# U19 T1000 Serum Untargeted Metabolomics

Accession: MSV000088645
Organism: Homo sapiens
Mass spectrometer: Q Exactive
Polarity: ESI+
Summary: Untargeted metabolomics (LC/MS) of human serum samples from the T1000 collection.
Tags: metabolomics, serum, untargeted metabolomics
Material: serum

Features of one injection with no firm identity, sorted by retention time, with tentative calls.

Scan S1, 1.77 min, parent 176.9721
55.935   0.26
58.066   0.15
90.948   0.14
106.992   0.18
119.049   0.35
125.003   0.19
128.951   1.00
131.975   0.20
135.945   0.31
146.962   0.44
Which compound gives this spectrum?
Likely inorganic or metal-containing ion.

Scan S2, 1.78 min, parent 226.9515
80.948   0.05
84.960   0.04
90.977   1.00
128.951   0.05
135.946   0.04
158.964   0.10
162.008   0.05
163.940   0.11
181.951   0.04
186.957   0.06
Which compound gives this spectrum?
Likely inorganic or metal-containing ion.

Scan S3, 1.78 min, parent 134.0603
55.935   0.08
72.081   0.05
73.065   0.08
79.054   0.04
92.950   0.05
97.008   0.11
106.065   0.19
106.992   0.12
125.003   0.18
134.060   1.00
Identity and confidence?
Ion formula C8H8NO+; adduct and structure open.

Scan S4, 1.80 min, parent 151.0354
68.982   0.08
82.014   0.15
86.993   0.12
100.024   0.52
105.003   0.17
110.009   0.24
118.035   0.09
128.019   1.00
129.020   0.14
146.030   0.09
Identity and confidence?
Reads as magnesium adduct ion (MgC5H7N2O2+).

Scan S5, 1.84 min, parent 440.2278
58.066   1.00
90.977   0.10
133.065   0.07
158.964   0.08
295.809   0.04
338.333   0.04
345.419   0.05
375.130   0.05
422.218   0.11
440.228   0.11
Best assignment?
Tentatively CN(C)CC(c1ccc(OC2OC(C(=O)O)C(O)C(O)C2O)cc1)C1(O)CCCCC1 or a related isomer (C22H33NO8, [M+H]+). Class: Organooxygen compounds.
Assigned peaks: 440.228 = C22H34NO8+ precursor | 422.218 = C22H32NO7+ loss of H2O | 133.065 = C9H9O+ | 58.066 = C3H8N+
Ranked candidates for C22H33NO8 [M+H]+: CN(C)CC(c1ccc(OC2OC(C(=O)O)C(O)C(O)C2O)cc1)C1(O)CCCCC1: 66% | not listed: 34%

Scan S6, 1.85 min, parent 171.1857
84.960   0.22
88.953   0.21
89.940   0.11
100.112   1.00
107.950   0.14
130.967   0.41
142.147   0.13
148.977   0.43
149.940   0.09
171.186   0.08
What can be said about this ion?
Likely formula C10H22N2 ([M+H]+, ion C10H23N2+). Some main peaks are unassigned, so the spectrum may be mixed.

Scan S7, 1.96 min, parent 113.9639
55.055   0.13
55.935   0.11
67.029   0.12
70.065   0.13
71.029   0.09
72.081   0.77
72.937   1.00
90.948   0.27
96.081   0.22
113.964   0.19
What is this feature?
Reads as iron adduct ion (FeC2H4NO+). A better scan would help confirm this.

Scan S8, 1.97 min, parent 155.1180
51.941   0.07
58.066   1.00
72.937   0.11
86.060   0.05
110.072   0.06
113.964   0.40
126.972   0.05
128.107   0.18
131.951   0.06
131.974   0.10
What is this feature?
Likely formula C8H14N2O ([M+H]+, ion C8H15N2O+).
Assigned peaks: 128.107 = C7H14NO+ loss of HCN | 86.060 = C4H8NO+ loss of C4H7N | 58.066 = C3H8N+ loss of C5H7NO
Ranked candidates for C8H14N2O [M+H]+: N-(2-cyanopropan-2-yl)-2-methylpropanamide, CC(C)C(=O)NC(C)(C)C#N: 9% | N-(1-cyanopropyl)butanamide, CCCC(=O)NC(C#N)CC: 7% | N-(1-cyanopropyl)-2-methylpropanamide, CCC(C#N)NC(=O)C(C)C: 6% | not listed: 78%

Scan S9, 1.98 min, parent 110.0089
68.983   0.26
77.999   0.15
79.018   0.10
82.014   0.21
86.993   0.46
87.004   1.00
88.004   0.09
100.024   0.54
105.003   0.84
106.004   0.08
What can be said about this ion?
Reads as magnesium adduct ion (MgC3H4NO2+).

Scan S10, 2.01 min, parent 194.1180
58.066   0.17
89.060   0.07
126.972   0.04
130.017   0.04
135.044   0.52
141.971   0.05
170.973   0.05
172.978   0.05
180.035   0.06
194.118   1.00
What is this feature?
Ion formula probably C11H16NO2+.
Assigned peaks: 194.118 = C11H16NO2+ precursor | 135.044 = C8H7O2+ loss of C3H9N | 58.066 = C3H8N+ loss of C8H8O2
Ranked candidates for C11H16NO2 [M]+: (3-carboxyphenyl)methyl-trimethylazanium, C[N+](C)(C)Cc1cccc(C(=O)O)c1: 40% | (4-carboxyphenyl)methyl-trimethylazanium, C[N+](C)(C)Cc1ccc(C(=O)O)cc1: 5% | not listed: 55%

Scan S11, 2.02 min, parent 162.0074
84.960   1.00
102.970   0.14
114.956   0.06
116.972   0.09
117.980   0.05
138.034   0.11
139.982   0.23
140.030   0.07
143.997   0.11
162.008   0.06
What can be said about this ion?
Likely inorganic or metal-containing ion.

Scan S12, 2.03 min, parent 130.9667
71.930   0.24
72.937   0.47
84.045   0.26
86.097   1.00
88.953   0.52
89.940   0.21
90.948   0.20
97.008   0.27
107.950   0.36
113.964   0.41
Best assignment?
Reads as iron adduct ion (FeC2H5NO2+).

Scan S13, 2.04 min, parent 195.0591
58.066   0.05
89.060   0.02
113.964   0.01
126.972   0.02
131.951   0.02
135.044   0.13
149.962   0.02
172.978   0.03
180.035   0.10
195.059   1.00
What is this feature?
No confident formula. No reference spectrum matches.

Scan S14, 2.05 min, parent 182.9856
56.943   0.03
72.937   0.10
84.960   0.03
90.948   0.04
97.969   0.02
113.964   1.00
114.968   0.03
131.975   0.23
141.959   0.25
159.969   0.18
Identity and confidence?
Likely inorganic or metal-containing ion.

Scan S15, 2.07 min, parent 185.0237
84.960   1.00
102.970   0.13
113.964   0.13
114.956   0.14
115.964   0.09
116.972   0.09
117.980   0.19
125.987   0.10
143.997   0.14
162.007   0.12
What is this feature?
Likely inorganic or metal-containing ion.
